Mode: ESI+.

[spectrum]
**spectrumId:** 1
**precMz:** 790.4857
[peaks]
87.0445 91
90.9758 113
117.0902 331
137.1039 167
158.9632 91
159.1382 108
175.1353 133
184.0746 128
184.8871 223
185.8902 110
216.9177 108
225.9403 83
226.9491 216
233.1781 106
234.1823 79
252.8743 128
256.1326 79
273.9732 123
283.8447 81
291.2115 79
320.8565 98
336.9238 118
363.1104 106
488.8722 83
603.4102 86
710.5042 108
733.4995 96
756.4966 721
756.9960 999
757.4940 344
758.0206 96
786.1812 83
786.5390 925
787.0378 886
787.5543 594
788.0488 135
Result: Precursor loses H2S to 756.4966. Fragments with one fitting formula: 159.1382 C9H19O2+, 87.0445 C4H7O2+. No formula scored well. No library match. Eluted at 8.7 min.

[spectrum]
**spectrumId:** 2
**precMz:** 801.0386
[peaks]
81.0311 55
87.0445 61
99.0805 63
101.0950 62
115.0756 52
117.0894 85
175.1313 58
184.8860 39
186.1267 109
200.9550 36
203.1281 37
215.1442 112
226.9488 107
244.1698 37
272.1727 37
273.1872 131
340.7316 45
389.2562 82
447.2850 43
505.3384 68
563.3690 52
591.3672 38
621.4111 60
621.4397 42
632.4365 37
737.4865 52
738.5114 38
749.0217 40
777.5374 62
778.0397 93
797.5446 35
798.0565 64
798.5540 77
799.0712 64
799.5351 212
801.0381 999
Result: Fragments with one fitting formula: 115.0756 C6H11O2+, 99.0805 C6H11O+, 87.0445 C4H7O2+. No formula scored well. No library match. Eluted at 8.8 min.

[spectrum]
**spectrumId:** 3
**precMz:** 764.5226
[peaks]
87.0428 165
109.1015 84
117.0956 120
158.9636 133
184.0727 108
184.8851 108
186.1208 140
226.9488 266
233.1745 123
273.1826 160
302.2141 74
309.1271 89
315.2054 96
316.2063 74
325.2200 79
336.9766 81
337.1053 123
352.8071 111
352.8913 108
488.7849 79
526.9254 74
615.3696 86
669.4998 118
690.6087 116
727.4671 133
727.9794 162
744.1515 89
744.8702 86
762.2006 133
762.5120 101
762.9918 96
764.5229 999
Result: Tentative composition C43H75NO8P+. Eluted at 9.0 min.

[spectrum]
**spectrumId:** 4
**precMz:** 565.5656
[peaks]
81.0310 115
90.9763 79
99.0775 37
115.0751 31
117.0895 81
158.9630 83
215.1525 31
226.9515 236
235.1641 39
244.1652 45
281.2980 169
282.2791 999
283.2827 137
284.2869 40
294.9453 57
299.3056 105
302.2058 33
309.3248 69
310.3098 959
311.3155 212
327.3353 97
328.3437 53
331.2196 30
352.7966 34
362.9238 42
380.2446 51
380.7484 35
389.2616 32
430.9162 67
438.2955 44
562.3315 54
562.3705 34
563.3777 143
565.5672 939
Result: Likely N-[2-(hexadecanoylamino)ethyl]octadecanamide, CCCCCCCCCCCCCCCCCC(=O)NCCNC(=O)CCCCCCCCCCCCCCC or a close isomer (C36H72N2O2, [M+H]+). Likely class: Fatty Acyls. A better scan would help confirm this. Estimated probability 0.71. Eluted at 9.0 min.
Annotated peaks: 282.2791: C18H36NO+; 299.3056: C18H39N2O+; 309.3248: C20H41N2+; 310.3098: C20H40NO+; 327.3353: C20H43N2O+; 565.5672: C36H73N2O2+ (precursor)
Structure candidates for C36H72N2O2 [M+H]+, most likely first: N-[2-(hexadecanoylamino)ethyl]octadecanamide, CCCCCCCCCCCCCCCCCC(=O)NCCNC(=O)CCCCCCCCCCCCCCC 71%; something else 29%

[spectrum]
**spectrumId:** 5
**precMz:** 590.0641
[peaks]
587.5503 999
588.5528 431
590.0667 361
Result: Likely inorganic or metal-containing ion. A better scan would help confirm this. Estimated probability 0.78. Eluted at 9.0 min.

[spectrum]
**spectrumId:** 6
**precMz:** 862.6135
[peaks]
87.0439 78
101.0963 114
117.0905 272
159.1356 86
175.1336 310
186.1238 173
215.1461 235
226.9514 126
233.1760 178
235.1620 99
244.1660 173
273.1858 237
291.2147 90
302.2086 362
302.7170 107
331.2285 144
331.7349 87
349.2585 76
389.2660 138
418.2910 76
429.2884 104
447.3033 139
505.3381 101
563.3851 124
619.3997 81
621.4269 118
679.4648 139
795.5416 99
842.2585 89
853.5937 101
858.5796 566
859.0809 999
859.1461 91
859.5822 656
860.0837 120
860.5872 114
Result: Fragments with one fitting formula: 101.0963 C6H13O+, 87.0439 C4H7O2+. No formula scored well. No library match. Eluted at 9.1 min.

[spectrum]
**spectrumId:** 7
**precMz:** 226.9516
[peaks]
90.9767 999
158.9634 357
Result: Probably not a sample metabolite as such: salt cluster ion, C3HO4F3Na3+. Estimated probability 0.97. Eluted at 9.2 min.

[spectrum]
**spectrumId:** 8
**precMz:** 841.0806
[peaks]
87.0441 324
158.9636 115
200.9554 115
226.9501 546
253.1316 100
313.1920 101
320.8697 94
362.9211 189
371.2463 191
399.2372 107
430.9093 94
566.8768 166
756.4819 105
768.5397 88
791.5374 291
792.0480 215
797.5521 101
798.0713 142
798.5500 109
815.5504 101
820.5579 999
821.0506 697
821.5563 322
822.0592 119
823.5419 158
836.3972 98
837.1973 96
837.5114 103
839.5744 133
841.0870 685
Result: Precursor loses HNCO to 798.0713. Fragments with one fitting formula: 87.0441 C4H7O2+. No formula scored well. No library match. Eluted at 9.2 min.

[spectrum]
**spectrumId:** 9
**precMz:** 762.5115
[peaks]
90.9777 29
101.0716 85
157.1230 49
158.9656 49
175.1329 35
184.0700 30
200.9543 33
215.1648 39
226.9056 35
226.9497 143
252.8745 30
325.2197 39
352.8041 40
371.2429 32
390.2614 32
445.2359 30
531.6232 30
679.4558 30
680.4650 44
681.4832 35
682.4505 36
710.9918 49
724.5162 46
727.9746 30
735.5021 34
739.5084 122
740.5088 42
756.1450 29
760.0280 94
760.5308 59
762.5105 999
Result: Precursor loses HCN to 735.5021. Fragments with one fitting formula: 157.1230 C9H17O2+, 101.0716 C4H9N2O+. No formula scored well. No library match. Eluted at 9.2 min.

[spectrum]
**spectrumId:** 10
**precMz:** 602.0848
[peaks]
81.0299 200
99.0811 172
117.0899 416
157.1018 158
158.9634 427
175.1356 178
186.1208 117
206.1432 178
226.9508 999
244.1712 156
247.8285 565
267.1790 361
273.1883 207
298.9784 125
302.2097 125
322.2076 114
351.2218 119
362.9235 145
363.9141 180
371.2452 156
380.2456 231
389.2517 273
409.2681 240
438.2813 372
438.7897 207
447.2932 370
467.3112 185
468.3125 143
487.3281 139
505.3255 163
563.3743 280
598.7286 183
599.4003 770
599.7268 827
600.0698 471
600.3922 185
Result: Fragments with one fitting formula: 157.1018 C12H13+, 99.0811 C6H11O+. No formula scored well. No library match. Eluted at 9.3 min.

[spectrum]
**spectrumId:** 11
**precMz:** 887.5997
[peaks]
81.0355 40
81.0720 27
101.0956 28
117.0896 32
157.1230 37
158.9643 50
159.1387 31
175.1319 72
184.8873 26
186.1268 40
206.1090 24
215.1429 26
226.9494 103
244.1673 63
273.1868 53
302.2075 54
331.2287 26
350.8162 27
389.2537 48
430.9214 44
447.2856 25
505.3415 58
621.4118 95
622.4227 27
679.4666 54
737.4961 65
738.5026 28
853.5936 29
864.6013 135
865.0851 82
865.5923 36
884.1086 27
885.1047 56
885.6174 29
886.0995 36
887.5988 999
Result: Fragments with one fitting formula: 159.1387 C9H19O2+, 157.1230 C9H17O2+. No formula scored well. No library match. Eluted at 9.3 min.

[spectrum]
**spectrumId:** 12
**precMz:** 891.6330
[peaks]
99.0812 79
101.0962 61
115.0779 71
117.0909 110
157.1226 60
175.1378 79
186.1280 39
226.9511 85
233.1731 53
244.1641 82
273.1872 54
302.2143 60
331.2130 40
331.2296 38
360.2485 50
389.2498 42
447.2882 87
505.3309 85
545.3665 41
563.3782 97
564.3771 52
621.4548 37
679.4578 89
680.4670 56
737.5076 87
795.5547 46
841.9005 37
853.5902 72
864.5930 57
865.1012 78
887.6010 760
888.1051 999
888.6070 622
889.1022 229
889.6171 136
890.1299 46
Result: Fragments with one fitting formula: 157.1226 C9H17O2+, 117.0909 C6H13O2+, 101.0962 C6H13O+, 99.0812 C6H11O+. No formula scored well. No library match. Eluted at 9.3 min.

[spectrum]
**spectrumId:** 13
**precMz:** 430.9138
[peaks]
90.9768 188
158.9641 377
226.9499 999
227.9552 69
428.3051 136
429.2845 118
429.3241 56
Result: Likely inorganic or metal-containing ion. Estimated probability 0.80. Eluted at 9.4 min.

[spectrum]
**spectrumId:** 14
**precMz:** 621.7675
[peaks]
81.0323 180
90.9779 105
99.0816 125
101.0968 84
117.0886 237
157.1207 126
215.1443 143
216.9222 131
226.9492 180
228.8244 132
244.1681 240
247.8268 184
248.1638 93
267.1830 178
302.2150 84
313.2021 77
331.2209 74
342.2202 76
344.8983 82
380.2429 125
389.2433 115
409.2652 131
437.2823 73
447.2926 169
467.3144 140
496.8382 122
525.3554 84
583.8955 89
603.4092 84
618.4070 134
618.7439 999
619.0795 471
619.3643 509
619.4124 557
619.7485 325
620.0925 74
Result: Tentative composition C12H4BrCl2KNO17+. Some main peaks are unassigned, so the spectrum may be mixed. Eluted at 9.5 min.

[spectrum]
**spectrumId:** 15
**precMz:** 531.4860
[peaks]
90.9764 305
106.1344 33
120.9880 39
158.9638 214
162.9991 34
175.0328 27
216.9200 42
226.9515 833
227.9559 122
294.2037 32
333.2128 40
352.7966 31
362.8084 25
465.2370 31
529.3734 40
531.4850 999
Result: Composition C32H64N2NaO2+; not identified further. This ion alone may not settle the call. Some main peaks are unassigned, so the spectrum may be mixed. Eluted at 9.7 min.

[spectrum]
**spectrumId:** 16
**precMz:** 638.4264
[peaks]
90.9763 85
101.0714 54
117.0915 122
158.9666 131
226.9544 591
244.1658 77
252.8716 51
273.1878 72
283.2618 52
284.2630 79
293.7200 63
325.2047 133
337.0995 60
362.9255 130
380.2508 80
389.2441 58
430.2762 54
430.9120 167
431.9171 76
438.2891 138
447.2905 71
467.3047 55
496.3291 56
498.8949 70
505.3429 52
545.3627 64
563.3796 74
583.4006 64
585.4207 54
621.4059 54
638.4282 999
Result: Fragments with one fitting formula: 117.0915 C6H13O2+, 101.0714 C4H9N2O+. No formula scored well. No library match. Eluted at 9.7 min.

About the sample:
Source: Homo sapiens
Acquired on: maXis
Study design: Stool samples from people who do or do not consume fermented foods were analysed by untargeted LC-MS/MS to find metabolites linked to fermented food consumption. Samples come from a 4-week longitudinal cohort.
Material: feces
Dataset: Danone fermentation study
Tags: fecal, fermentation, fermented foods
